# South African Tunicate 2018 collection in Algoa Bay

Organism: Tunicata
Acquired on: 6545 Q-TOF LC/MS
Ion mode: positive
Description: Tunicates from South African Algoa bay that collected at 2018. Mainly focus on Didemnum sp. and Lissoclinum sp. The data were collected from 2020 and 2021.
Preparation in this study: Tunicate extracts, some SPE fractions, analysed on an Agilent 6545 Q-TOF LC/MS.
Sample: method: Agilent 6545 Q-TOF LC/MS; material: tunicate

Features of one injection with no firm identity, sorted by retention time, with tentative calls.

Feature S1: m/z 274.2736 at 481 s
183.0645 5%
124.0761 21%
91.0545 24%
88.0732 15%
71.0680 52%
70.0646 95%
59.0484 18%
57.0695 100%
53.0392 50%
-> Tentatively Lauryldiethanolamine, CCCCCCCCCCCCN(CCO)CCO or a related isomer (C16H35NO2, [M+H]+). A better scan would help confirm this. Confidence 0.54.
Annotated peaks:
- 70.0646: C4H8N+
- 59.0484: C3H7O+
- 57.0695: C4H9+
- 53.0392: C4H5+
Ranked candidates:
- Lauryldiethanolamine, CCCCCCCCCCCCN(CCO)CCO as [M+H]+ (35%)
- Palmitic acid, CCCCCCCCCCCCCCCC(=O)O as [M+NH4]+ (6%)
- something else (59%)

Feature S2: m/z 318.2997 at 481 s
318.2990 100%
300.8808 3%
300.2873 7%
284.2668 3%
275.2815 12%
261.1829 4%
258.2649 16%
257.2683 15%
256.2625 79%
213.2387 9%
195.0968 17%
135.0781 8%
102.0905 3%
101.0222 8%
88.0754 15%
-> C18H40NO3+; most likely C18H39NO3 as [M+H]+. No structure assigned. Class: Organonitrogen compounds. Confidence 0.77.
Annotated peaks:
- 318.2990: C18H40NO3+ (precursor)
- 256.2625: C16H34NO+
- 102.0905: C5H12NO+
- 88.0754: C4H10NO+

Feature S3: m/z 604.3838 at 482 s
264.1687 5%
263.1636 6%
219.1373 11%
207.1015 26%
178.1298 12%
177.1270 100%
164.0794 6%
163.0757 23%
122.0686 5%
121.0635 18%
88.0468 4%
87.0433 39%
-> [M+NH4]+ of C34H50O8, probably Cc1cc(CCC(=O)OCCOCCOCCOC(=O)CCc2cc(C)c(O)c(C(C)(C)C)c2)cc(C(C)(C)C)c1O. Confidence 0.84.
Annotated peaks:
- 263.1636: C16H23O3+
- 219.1373: C14H19O2+
- 207.1015: C12H15O3+
- 177.1270: C12H17O+
- 163.0757: C10H11O2+
- 87.0433: C4H7O2+
Ranked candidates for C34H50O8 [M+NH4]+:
- Cc1cc(CCC(=O)OCCOCCOCCOC(=O)CCc2cc(C)c(O)c(C(C)(C)C)c2)cc(C(C)(C)C)c1O (84%)
- something else (16%)

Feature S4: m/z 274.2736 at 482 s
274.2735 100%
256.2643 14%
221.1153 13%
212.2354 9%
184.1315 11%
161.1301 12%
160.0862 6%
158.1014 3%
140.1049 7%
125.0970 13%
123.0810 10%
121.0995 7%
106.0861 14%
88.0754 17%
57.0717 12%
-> Tentatively Lauryldiethanolamine, CCCCCCCCCCCCN(CCO)CCO or a related isomer (C16H35NO2, [M+H]+).

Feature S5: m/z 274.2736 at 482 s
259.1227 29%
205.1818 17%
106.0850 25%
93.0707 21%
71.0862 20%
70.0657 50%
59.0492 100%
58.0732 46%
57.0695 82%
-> C16H36NO2+; most likely C16H35NO2 as [M+H]+. No structure assigned. Confidence 0.72.
Annotated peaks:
- 93.0707: C7H9+
- 71.0862: C5H11+
- 70.0657: C4H8N+
- 59.0492: C3H7O+
- 57.0695: C4H9+
Ranked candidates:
- Lauryldiethanolamine, CCCCCCCCCCCCN(CCO)CCO as [M+H]+ (26%)
- Methyl pentadecanoate, CCCCCCCCCCCCCCC(=O)OC as [M+NH4]+ (4%)
- something else (70%)

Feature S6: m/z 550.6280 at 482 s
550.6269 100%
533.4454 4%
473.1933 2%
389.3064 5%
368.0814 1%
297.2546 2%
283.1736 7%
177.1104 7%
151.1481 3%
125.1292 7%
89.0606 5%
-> Tentative composition C38H80N+.

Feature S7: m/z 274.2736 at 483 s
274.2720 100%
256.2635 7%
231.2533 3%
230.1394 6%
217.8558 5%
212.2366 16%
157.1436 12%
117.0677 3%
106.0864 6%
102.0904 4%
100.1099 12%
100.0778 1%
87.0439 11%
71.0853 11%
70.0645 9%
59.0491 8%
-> Neutral losses: H2O to 256.2635. By mass alone: 106.0864 C4H12NO2+, 71.0853 C5H11+, 70.0645 C4H8N+, 59.0491 C3H7O+. Commonly read as 70.0645 (proline immonium), though other structures fit.

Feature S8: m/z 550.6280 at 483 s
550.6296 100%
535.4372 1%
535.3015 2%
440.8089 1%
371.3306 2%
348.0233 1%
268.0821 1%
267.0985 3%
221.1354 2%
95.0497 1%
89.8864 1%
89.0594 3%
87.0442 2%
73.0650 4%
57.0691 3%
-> Tentative composition C38H80N+.

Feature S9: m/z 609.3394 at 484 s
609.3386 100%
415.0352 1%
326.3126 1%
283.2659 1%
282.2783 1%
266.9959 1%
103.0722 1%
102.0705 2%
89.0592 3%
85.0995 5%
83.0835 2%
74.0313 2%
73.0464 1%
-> Tentative composition C34H50NaO8+. A better scan would help confirm this.

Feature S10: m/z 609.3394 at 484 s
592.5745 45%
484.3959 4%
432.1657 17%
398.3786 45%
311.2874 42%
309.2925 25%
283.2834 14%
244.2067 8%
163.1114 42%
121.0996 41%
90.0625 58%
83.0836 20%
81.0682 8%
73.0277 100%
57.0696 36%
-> Tentative composition C34H50NaO8+. A better scan would help confirm this. Some main peaks are unassigned, so the spectrum may be mixed.

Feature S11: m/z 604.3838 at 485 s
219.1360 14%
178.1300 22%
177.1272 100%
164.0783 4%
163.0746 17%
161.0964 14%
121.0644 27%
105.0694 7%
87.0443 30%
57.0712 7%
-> [M+NH4]+ of C34H50O8, probably Cc1cc(CCC(=O)OCCOCCOCCOC(=O)CCc2cc(C)c(O)c(C(C)(C)C)c2)cc(C(C)(C)C)c1O. Class: Benzene and substituted derivatives. Confidence 0.72.
Annotated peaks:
- 177.1272: C12H17O+
- 163.0746: C10H11O2+
- 161.0964: C11H13O+
- 121.0644: C8H9O+
- 105.0694: C8H9+
- 87.0443: C4H7O2+
Ranked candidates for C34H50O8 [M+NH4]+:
- Cc1cc(CCC(=O)OCCOCCOCCOC(=O)CCc2cc(C)c(O)c(C(C)(C)C)c2)cc(C(C)(C)C)c1O (72%)
- Cc1cc(CCC(=O)OCCOCCOCCOC(=O)CCc2cc(C)c(O)c(C(C)(C)C)c2)cc(CC(C)C)c1O (3%)
- something else (25%)

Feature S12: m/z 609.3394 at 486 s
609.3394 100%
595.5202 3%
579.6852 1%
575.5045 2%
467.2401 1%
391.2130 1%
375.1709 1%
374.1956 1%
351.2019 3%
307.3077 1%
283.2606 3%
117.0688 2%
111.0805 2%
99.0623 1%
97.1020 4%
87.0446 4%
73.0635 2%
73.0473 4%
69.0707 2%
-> Tentative composition C34H50NaO8+. A better scan would help confirm this.

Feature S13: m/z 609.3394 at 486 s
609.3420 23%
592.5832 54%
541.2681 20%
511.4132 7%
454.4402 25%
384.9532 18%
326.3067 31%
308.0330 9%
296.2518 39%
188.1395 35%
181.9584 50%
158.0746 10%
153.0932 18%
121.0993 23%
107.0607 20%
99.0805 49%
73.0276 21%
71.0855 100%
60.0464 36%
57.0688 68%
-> Tentative composition C34H50NaO8+. A better scan would help confirm this.

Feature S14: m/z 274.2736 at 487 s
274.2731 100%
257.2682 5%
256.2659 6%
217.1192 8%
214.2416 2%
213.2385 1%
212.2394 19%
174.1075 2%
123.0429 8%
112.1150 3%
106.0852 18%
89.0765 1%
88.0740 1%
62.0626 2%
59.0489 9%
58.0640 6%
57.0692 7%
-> C16H36NO2+; most likely C16H35NO2 as [M+H]+. No structure assigned.

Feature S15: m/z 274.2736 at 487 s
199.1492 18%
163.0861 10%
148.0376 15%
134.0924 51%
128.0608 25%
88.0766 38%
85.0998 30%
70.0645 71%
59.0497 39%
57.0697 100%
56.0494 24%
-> C16H36NO2+; most likely C16H35NO2 as [M+H]+. No structure assigned. A better scan would help confirm this. Confidence 0.80.
Annotated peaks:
- 88.0766: C4H10NO+
- 70.0645: C4H8N+
- 59.0497: C3H7O+
- 57.0697: C4H9+
- 56.0494: C3H6N+
Ranked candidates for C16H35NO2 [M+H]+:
- Lauryldiethanolamine, CCCCCCCCCCCCN(CCO)CCO (39%)
- something else (61%)

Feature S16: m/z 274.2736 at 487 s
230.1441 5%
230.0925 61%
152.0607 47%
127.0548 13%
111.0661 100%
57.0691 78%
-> Tentative composition C16H36NO2+. Some main peaks are unassigned, so the spectrum may be mixed.
